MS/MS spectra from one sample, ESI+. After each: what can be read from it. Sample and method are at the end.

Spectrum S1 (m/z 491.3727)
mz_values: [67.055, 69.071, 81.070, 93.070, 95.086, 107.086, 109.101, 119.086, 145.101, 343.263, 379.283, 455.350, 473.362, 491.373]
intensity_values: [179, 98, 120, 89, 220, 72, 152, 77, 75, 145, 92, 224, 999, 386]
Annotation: Ion formula C30H51O5+; adduct and structure open. RT 13.0 min.

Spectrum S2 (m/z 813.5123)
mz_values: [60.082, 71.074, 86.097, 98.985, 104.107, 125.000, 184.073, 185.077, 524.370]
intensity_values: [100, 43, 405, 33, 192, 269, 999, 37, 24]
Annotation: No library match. No confident formula. Small ions: 104.107 C5H14NO+, 86.097 C5H12N+. RT 12.7 min.

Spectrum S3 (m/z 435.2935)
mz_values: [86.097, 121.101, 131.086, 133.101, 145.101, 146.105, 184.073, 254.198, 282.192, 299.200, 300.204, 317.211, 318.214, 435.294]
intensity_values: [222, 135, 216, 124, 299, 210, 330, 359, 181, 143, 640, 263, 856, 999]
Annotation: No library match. No confident formula. Small ions: 131.086 C10H11+, 121.101 C9H13+, 86.097 C5H12N+. RT 11.8 min.

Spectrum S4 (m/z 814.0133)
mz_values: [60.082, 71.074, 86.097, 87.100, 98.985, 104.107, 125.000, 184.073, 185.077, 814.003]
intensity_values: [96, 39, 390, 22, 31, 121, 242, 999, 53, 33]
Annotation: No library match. No confident formula. Small ions: 104.107 C5H14NO+, 86.097 C5H12N+. RT 12.8 min.

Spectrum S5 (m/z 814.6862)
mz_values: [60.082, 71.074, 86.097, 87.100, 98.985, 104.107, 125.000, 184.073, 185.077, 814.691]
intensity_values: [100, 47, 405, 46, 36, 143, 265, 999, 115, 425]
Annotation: Lipid SM 42:2;O2 (C47H93N2O6P, [M+H]+); chains and positions are not fixed. The selected precursor is its M+1 isotope peak. (p = 0.93). RT 12.8 min.

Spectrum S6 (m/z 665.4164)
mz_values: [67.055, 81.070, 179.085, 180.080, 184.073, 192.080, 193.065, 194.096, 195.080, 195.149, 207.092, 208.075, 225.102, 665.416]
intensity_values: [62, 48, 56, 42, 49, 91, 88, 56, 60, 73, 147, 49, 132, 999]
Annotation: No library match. No confident formula. Small ions: 81.070 C6H9+, 67.055 C5H7+. RT 13.5 min.

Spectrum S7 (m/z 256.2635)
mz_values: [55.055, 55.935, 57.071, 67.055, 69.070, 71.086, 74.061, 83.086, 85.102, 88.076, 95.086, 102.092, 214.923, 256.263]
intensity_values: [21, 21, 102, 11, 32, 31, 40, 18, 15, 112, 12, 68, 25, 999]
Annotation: Likely Palmitamide, CCCCCCCCCCCCCCCC(N)=O or a close isomer (C16H33NO, [M+H]+). Class: Fatty Acyls. (p = 0.88). RT 17.2 min.
Structure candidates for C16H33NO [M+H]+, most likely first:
43% Palmitamide, CCCCCCCCCCCCCCCC(N)=O
57% none of these

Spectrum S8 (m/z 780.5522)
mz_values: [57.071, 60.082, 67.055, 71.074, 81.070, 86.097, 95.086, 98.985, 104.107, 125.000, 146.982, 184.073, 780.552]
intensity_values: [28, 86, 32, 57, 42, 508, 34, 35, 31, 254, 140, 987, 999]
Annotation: Ion formula probably C42H80NNaO8P+. Class: Glycerophospholipids. Another ion of the same compound would help confirm this. (p = 0.88). RT 11.7 min.

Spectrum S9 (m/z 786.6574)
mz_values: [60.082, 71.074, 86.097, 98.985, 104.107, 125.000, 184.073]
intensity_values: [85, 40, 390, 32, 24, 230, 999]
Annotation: Likely the lipid SM 40:2;O2 (C45H89N2O6P, [M+H]+). The selected precursor is its M+1 isotope peak. (p = 0.88). RT 11.7 min.

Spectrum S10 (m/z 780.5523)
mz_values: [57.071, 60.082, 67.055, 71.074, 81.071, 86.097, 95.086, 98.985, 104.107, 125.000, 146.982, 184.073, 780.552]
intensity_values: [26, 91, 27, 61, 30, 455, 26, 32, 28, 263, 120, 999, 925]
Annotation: Ion formula probably C42H80NNaO8P+. Another ion of the same compound would help confirm this. (p = 0.84). RT 12.4 min.

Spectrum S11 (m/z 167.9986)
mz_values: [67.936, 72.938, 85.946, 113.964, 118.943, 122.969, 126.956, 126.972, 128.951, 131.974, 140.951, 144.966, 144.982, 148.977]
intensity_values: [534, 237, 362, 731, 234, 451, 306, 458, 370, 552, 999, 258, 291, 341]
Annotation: Likely inorganic or metal-containing ion. (p = 0.80). RT 15.7 min.

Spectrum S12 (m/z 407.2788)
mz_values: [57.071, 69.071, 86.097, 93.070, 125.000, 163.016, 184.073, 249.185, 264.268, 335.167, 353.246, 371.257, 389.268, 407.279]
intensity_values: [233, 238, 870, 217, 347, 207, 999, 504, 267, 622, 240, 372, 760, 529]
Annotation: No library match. No confident formula. Small ions: 93.070 C7H9+, 86.097 C5H12N+. RT 12.2 min.

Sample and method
Species: Homo sapiens
Study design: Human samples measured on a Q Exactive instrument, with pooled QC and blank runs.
Run details: method: Q Exactive
Study: data grenoble-08-06-2020-blabla
